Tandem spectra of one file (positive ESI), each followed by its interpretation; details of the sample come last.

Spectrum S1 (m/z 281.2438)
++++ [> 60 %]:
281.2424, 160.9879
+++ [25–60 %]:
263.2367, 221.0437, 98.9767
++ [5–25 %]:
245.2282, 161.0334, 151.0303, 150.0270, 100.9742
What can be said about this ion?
No formula scored well. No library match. Retention time: 12.2 min.

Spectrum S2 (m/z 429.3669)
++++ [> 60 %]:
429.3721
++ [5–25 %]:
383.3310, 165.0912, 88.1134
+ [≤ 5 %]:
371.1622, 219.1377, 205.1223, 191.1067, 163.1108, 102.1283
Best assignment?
Fragments with one fitting formula: 102.1283 C6H16N+. No formula scored well. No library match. Retention time: 12.7 min.

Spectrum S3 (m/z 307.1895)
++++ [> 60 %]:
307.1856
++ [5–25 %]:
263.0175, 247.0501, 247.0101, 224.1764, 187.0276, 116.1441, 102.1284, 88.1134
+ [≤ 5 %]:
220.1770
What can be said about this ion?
Fragments with one fitting formula: 116.1441 C7H18N+, 102.1284 C6H16N+. No formula scored well. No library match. Retention time: 13.0 min.

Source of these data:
Run type: pooled QC
Dataset: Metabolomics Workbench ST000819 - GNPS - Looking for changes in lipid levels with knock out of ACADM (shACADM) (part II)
